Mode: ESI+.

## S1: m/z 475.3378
m/z=84.081; i=100; ion=C5H10N+ / m/z=293.212; i=91 / m/z=86.097; i=83; ion=C5H12N+ / m/z=130.087; i=73; ion=C6H12NO2+ / m/z=271.202; i=66; ion=C14H27N2O3+ / m/z=311.222; i=65; ion=C18H31O4+ (loss of C6H16N2O3) / m/z=70.066; i=41; ion=C4H8N+ / m/z=147.113; i=36; ion=C6H15N2O2+ / m/z=120.081; i=34; ion=C8H10N+ / m/z=189.124; i=32; ion=C8H17N2O3+ / m/z=72.081; i=31; ion=C4H10N+ / m/z=130.050; i=27; ion=C5H8NO3+ / m/z=139.112; i=27; ion=C9H15O+ / m/z=211.133; i=25; ion=C12H19O3+ / m/z=173.118; i=25; ion=C9H17O3+ / m/z=475.339; i=22; ion=C24H47N2O7+ (precursor) / m/z=110.072; i=22 / m/z=128.071; i=21; ion=C6H10NO2+
-> Tentative composition C24H47N2O7+. tR 179 s.

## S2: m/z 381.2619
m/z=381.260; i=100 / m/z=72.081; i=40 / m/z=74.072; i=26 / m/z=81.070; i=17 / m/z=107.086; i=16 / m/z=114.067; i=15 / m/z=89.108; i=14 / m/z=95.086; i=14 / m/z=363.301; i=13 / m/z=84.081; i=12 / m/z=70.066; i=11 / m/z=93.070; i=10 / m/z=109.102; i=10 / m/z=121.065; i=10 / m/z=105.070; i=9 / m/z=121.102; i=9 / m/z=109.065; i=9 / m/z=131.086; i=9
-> Low-mass fragments fit 131.086 C10H11+, 121.065 C8H9O+, 114.067 C4H8N3O+, 109.102 C8H13+, 109.065 C7H9O+, 107.086 C8H11+, 105.070 C8H9+, 95.086 C7H11+, 93.070 C7H9+, 89.108 C4H13N2+, 84.081 C5H10N+, 81.070 C6H9+, 74.072 C2H8N3+, 72.081 C4H10N+, 70.066 C4H8N+. No formula scored well. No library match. tR 207 s.

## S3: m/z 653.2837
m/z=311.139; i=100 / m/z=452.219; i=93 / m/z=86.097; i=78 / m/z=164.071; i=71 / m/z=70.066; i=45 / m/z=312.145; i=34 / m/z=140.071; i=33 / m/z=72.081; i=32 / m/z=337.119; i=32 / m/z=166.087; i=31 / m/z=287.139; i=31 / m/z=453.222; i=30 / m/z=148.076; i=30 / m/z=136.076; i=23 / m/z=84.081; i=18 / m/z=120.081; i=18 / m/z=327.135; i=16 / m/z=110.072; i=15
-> Low-mass fragments fit 140.071 C7H10NO2+, 136.076 C8H10NO+, 120.081 C8H10N+, 110.072 C5H8N3+, 86.097 C5H12N+, 84.081 C5H10N+, 72.081 C4H10N+, 70.066 C4H8N+. No formula scored well. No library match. tR 140 s.

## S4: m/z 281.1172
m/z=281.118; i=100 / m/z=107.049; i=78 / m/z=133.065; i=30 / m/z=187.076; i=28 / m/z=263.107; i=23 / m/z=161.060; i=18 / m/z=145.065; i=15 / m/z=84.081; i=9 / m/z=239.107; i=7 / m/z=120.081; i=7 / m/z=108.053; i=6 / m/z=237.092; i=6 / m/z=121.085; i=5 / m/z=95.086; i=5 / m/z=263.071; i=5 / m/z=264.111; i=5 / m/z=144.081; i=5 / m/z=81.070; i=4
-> Neutral losses: H2O to 263.107. Low-mass fragments fit 144.081 C10H10N+, 120.081 C8H10N+, 107.049 C7H7O+, 95.086 C7H11+, 84.081 C5H10N+, 81.070 C6H9+. No formula scored well. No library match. tR 164 s.

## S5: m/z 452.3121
m/z=452.313; i=100; ion=C24H42N3O5+ (precursor) / m/z=110.072; i=65; ion=C5H8N3+ / m/z=156.077; i=36; ion=C6H10N3O2+ / m/z=406.307; i=15; ion=C23H40N3O3+ (loss of CH2O2) / m/z=84.081; i=10; ion=C5H10N+ / m/z=95.061; i=8; ion=C5H7N2+ / m/z=283.202; i=8; ion=C15H27N2O3+ (loss of C9H15NO2) / m/z=112.087; i=7; ion=C5H10N3+ / m/z=81.070; i=5; ion=C6H9+ / m/z=95.086; i=5; ion=C7H11+ / m/z=86.097; i=4; ion=C5H12N+ / m/z=220.170; i=4; ion=C14H22NO+ / m/z=107.086; i=4; ion=C8H11+ / m/z=93.070; i=4; ion=C7H9+ / m/z=407.312; i=4 / m/z=121.102; i=4 / m/z=69.070; i=4; ion=C5H9+ / m/z=109.102; i=3; ion=C8H13+
-> Ion C24H42N3O5+, likely [M+H]+ of C24H41N3O5; structure open. Class: Carboxylic acids and derivatives. A better scan would help confirm this. tR 206 s.
Structure candidates for C24H41N3O5 [M+H]+, most likely first: O=C(O)CCCCCCCCCCCCCCCCC(=O)NC(Cc1cnc[nH]1)C(=O)O (in silico), p=0.11; O=C(CCCCCCCC1OC1CCCCCCCCO)NC(Cc1cnc[nH]1)C(=O)O (in silico), p=0.04; none of these, p=0.85

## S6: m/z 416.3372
m/z=416.338; i=100; ion=C23H46NO5+ (precursor) / m/z=104.071; i=33 / m/z=102.092; i=33 / m/z=81.070; i=23; ion=C6H9+ / m/z=86.097; i=23 / m/z=399.215; i=22 / m/z=332.124; i=21 / m/z=95.086; i=20; ion=C7H11+ / m/z=93.070; i=19; ion=C7H9+ / m/z=84.081; i=19 / m/z=86.060; i=18 / m/z=121.102; i=17 / m/z=107.086; i=17; ion=C8H11+ / m/z=109.102; i=16; ion=C8H13+ / m/z=67.055; i=14; ion=C5H7+ / m/z=119.086; i=13; ion=C9H11+ / m/z=69.070; i=13; ion=C5H9+ / m/z=87.044; i=12; ion=C4H7O2+
-> Tentative composition C23H46NO5+. The call may need more than this one scan. tR 206 s.

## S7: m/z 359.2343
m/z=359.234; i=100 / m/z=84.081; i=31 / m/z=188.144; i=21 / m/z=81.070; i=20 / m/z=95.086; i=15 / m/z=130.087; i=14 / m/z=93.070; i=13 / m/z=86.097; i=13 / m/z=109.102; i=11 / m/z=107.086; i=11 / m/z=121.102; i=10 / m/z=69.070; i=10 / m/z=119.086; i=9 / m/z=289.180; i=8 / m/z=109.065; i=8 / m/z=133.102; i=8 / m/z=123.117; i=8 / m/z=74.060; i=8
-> Low-mass fragments fit 133.102 C10H13+, 130.087 C6H12NO2+, 123.117 C9H15+, 119.086 C9H11+, 109.102 C8H13+, 109.065 C7H9O+, 107.086 C8H11+, 95.086 C7H11+, 93.070 C7H9+, 86.097 C5H12N+, 84.081 C5H10N+, 81.070 C6H9+, 74.060 C3H8NO+, 69.070 C5H9+. Formula candidates: C21H31N2O3+ (score 0.34, explains 100%). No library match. tR 184 s.

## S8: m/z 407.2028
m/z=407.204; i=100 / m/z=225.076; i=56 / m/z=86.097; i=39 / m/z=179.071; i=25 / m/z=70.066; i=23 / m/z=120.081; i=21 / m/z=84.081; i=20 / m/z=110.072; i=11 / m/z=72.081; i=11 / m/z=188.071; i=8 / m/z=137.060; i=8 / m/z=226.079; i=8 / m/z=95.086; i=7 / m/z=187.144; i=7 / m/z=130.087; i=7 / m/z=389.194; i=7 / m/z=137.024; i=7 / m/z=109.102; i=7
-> Low-mass fragments fit 137.060 C8H9O2+, 130.087 C6H12NO2+, 120.081 C8H10N+, 110.072 C5H8N3+, 109.102 C8H13+, 95.086 C7H11+, 86.097 C5H12N+, 84.081 C5H10N+, 72.081 C4H10N+, 70.066 C4H8N+. No formula scored well. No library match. tR 163 s.

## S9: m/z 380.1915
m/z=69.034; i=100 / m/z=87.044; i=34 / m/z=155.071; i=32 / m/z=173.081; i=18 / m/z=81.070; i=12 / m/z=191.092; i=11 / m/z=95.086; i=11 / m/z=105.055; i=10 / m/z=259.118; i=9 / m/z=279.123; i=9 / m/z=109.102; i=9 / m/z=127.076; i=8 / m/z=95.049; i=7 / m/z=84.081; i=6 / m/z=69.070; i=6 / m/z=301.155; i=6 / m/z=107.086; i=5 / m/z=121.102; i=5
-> Formula candidates: C16H30NO9+ (score 0.84, explains 97%). Under C16H30NO9+: fragments: 279.123 C15H19O5+, 259.118 C12H19O6+, 191.092 C8H15O5+, 173.081 C8H13O4+, 155.071 C8H11O3+, 127.076 C7H11O2+, 109.102 C8H13+, 107.086 C8H11+, 105.055 C4H9O3+, 95.086 C7H11+, 95.049 C6H7O+, 87.044 C4H7O2+, 81.070 C6H9+, 69.070 C5H9+, 69.034 C4H5O+. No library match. tR 190 s.

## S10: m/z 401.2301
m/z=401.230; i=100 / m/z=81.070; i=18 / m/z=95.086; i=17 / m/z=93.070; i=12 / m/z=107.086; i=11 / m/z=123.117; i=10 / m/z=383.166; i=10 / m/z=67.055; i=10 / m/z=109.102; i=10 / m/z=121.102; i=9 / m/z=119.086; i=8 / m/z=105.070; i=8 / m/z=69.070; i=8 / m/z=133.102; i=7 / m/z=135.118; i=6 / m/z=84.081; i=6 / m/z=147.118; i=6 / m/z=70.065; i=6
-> Low-mass fragments fit 147.118 C11H15+, 135.118 C10H15+, 133.102 C10H13+, 123.117 C9H15+, 119.086 C9H11+, 109.102 C8H13+, 107.086 C8H11+, 105.070 C8H9+, 95.086 C7H11+, 93.070 C7H9+, 84.081 C5H10N+, 81.070 C6H9+, 70.065 C4H8N+, 69.070 C5H9+, 67.055 C5H7+. Formula candidates: C19H33N2O7+ (score 0.10, explains 95%). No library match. tR 251 s.

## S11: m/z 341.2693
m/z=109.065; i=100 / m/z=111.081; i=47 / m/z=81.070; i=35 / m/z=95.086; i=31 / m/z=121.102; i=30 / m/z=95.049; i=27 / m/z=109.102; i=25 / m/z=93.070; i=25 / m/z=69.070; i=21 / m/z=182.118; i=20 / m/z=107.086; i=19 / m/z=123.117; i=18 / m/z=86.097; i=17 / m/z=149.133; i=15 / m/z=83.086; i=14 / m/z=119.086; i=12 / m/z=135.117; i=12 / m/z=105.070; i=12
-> Low-mass fragments fit 149.133 C11H17+, 135.117 C10H15+, 123.117 C9H15+, 119.086 C9H11+, 111.081 C7H11O+, 109.102 C8H13+, 109.065 C7H9O+, 107.086 C8H11+, 105.070 C8H9+, 95.086 C7H11+, 95.049 C6H7O+, 93.070 C7H9+, 86.097 C5H12N+, 83.086 C6H11+, 81.070 C6H9+, 69.070 C5H9+. No formula scored well. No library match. tR 204 s.

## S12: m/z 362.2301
m/z=362.231; i=100; ion=C19H33NNaO4+ (precursor) / m/z=81.070; i=9; ion=C6H9+ / m/z=95.086; i=8; ion=C7H11+ / m/z=72.081; i=8; ion=C4H10N+ / m/z=121.102; i=8 / m/z=346.274; i=8 / m/z=69.070; i=8; ion=C5H9+ / m/z=107.086; i=7; ion=C8H11+ / m/z=67.055; i=6; ion=C5H7+ / m/z=99.081; i=6; ion=C6H11O+ / m/z=109.102; i=6; ion=C8H13+ / m/z=93.070; i=6; ion=C7H9+ / m/z=79.055; i=6; ion=C6H7+ / m/z=119.086; i=5; ion=C9H11+ / m/z=105.070; i=5; ion=C8H9+ / m/z=135.118; i=5; ion=C10H15+ / m/z=133.102; i=5; ion=C10H13+ / m/z=189.113; i=4; ion=C9H17O4+ (loss of C10H16NNa)
-> Ion C19H33NNaO4+, likely [M+Na]+ of C19H33NO4; structure open. This ion alone may not settle the call. tR 248 s.

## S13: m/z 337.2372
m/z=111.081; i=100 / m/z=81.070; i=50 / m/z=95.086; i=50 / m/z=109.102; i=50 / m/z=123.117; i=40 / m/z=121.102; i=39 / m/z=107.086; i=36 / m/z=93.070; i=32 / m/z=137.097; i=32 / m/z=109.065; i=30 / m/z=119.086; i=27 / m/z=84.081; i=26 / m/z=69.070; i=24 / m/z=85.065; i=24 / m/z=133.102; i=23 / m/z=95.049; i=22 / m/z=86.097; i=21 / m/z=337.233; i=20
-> Low-mass fragments fit 137.097 C9H13O+, 133.102 C10H13+, 123.117 C9H15+, 119.086 C9H11+, 111.081 C7H11O+, 109.102 C8H13+, 109.065 C7H9O+, 107.086 C8H11+, 95.086 C7H11+, 95.049 C6H7O+, 93.070 C7H9+, 86.097 C5H12N+, 85.065 C5H9O+, 84.081 C5H10N+, 81.070 C6H9+, 69.070 C5H9+. No formula scored well. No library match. tR 177 s.

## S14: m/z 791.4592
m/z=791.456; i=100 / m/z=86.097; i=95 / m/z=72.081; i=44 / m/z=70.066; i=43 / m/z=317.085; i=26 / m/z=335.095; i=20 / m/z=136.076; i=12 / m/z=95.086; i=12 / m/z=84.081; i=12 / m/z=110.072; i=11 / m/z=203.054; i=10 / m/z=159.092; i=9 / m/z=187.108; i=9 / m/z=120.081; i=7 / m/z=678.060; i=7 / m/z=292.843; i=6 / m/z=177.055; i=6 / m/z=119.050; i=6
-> Low-mass fragments fit 159.092 C10H11N2+, 136.076 C8H10NO+, 120.081 C8H10N+, 110.072 C5H8N3+, 95.086 C7H11+, 86.097 C5H12N+, 84.081 C5H10N+, 72.081 C4H10N+, 70.066 C4H8N+. No formula scored well. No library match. tR 245 s.

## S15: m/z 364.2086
m/z=364.210; i=100; ion=C18H31NNaO5+ (precursor) / m/z=346.200; i=35; ion=C18H29NNaO4+ (loss of H2O) / m/z=86.097; i=17; ion=C5H12N+ / m/z=84.081; i=16; ion=C5H10N+ / m/z=251.126; i=12; ion=C12H20NaO4+ (loss of C6H11NO) / m/z=81.070; i=11; ion=C6H9+ / m/z=120.081; i=9; ion=C8H10N+ / m/z=69.070; i=9; ion=C5H9+ / m/z=72.081; i=9; ion=C4H10N+ / m/z=70.065; i=9; ion=C4H8N+ / m/z=107.086; i=8; ion=C8H11+ / m/z=99.081; i=8; ion=C6H11O+ / m/z=93.070; i=8; ion=C7H9+ / m/z=105.070; i=8; ion=C8H9+ / m/z=95.086; i=7; ion=C7H11+ / m/z=121.065; i=7; ion=C8H9O+ / m/z=114.067; i=7 / m/z=119.086; i=6; ion=C9H11+
-> Ion C18H31NNaO5+, likely [M+Na]+ of C18H31NO5; structure open. A better scan would help confirm this. tR 165 s.

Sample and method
Source: Mus musculus
MS platform: Q-Exactive
Material: feces
Data set: assorted dataset
